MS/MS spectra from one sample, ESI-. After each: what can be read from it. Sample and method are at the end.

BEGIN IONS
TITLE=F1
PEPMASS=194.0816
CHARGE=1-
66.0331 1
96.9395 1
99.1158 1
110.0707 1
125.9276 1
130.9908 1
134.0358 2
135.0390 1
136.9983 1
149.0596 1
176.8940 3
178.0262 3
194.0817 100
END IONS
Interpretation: Neutral losses: CH3NO to 149.0596. By mass alone: 99.1158 C7H15-. No confident formula. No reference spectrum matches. Observed at 13.7 min. Energy setting: 30.

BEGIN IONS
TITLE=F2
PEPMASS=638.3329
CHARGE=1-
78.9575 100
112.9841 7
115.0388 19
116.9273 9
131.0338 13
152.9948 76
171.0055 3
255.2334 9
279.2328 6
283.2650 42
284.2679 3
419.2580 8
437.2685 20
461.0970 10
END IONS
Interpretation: Tentatively the lipid PS 23:1;O2 (C29H54NO12P, [M-H]-). Confidence 0.74. Observed at 13.7 min. Energy setting: 30.

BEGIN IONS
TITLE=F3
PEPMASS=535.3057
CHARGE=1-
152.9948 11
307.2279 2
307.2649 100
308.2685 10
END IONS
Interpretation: Ranked ion formulas (unconfirmed): C25H49N2O6P2- (95% of fragment height). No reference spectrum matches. Observed at 13.7 min. Energy setting: 30.

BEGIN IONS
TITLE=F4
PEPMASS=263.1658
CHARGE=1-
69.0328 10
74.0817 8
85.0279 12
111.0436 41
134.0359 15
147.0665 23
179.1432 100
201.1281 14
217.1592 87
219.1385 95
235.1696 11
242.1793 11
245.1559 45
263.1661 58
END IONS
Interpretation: Neutral losses: H2O to 245.1559, CO to 235.1696, CH2O2 to 217.1592. Ranked ion formulas (unconfirmed): C16H23O3- (75% of fragment height); C13H27O3S- (85% of fragment height). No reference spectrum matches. Observed at 13.7 min. Energy setting: 30.

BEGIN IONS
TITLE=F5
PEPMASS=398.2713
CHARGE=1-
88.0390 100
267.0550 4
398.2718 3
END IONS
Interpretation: By mass alone: 88.0390 C3H6NO2-. Ranked ion formulas (unconfirmed): C22H40NO3S- (87% of fragment height). Top candidate: [M-H]- of C22H41NO3S. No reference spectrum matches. Observed at 13.7 min. Energy setting: 30.

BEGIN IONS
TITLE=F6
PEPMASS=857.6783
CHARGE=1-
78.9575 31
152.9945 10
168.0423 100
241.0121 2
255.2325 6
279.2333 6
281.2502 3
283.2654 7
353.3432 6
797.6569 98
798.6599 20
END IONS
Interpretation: Neutral losses: C2H4O2 to 797.6569. Ion C48H94N2O8P-, likely [M+HCOO]- of C47H93N2O6P; structure open. Likely class: Sphingolipids. Confidence 0.83. Observed at 13.7 min. Energy setting: 30.

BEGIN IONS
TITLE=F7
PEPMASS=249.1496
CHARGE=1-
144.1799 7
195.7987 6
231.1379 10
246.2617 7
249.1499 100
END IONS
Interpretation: Neutral losses: H2O to 231.1379. Tentative composition C15H21O3-. Observed at 13.7 min. Energy setting: 30.

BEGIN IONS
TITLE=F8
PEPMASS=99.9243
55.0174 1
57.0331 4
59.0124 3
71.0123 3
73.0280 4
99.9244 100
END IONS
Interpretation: No confident formula. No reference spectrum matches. Observed at 13.8 min. Energy setting: 30.

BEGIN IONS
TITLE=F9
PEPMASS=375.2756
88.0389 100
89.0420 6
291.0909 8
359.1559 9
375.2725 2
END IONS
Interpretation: By mass alone: 88.0389 C3H6NO2-. Ranked ion formulas (unconfirmed): C20H40ClN2O2- (52% of fragment height). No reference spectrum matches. Observed at 13.8 min. Energy setting: 30.

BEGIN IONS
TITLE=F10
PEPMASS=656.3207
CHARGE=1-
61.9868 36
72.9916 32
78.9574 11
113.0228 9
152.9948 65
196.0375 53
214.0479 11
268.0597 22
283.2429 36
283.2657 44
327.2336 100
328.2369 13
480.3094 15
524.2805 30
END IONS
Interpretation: Neutral losses: C5H8O4 to 524.2805. By mass alone: 72.9916 C2HO3-. No confident formula. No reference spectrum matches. Observed at 13.8 min. Energy setting: 30.

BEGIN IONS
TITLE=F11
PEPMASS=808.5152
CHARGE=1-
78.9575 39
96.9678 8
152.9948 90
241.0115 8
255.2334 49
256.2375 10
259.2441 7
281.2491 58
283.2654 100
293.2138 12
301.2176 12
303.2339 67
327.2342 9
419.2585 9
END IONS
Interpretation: Composition C44H75NO10P-; not identified further. Observed at 13.9 min. Energy setting: 30.

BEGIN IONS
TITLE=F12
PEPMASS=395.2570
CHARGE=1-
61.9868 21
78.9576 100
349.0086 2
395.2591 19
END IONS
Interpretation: Ranked ion formulas (unconfirmed): C19H40O6P- (61% of fragment height). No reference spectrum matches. Observed at 13.9 min. Energy setting: 30.

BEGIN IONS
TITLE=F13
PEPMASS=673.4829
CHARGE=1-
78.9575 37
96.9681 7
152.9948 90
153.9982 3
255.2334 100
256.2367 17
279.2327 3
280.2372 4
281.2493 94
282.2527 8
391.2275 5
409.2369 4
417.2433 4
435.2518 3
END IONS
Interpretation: Composition C37H70O8P-; not identified further. Observed at 13.9 min. Energy setting: 30.

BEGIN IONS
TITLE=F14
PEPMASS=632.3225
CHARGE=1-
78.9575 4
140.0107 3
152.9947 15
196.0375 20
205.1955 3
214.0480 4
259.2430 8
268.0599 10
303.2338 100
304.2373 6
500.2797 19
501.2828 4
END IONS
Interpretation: Neutral losses: C5H8O4 to 500.2797. Tentative composition C30H51NO11P-. Observed at 13.9 min. Energy setting: 30.

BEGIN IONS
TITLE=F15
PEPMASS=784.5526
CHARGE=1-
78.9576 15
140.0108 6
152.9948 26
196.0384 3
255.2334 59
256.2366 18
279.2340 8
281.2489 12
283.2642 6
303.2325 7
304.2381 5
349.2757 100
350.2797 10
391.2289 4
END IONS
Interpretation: Tentatively the lipid PE 38:3;O (C43H80NO9P, [M-H]-). Confidence 0.53. Observed at 13.9 min. Energy setting: 30.

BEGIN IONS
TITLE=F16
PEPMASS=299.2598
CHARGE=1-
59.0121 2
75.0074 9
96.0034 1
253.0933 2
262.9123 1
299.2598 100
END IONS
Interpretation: By mass alone: 75.0074 C2H3O3-, 59.0121 C2H3O2-. No confident formula. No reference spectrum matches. Observed at 13.9 min. Energy setting: 30.

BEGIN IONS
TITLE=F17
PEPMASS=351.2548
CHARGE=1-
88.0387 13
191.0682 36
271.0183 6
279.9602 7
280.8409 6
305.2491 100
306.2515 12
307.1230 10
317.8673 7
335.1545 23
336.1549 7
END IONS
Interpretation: Neutral losses: CH2O2 to 305.2491. By mass alone: 88.0387 C3H6NO2-. No confident formula. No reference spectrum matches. Observed at 13.9 min. Energy setting: 30.

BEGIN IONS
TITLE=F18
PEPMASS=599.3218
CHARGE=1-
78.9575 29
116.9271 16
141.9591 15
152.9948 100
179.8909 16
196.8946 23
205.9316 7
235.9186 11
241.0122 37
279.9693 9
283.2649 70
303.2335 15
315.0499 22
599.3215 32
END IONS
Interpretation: Composition C27H52O12P-; not identified further. Observed at 14.0 min. Energy setting: 30.

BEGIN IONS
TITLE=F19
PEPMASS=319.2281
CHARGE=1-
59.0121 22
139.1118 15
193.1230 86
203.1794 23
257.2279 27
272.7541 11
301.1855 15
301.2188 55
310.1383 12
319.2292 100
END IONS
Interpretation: By mass alone: 59.0121 C2H3O2-. Ranked ion formulas (unconfirmed): C17H35O3S- (77% of fragment height). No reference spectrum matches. Observed at 14.0 min. Energy setting: 30.

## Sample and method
Species: Mus musculus
Mass spectrometer: Thermo Q Exactive Orbitrap
Study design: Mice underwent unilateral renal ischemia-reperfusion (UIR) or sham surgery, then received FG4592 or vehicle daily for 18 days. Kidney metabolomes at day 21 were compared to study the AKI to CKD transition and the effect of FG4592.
Method: negative mode
Treatment: sham surgery
Material: kidney
Time: day 21 after surgery
Strain: C57BL/6
Title: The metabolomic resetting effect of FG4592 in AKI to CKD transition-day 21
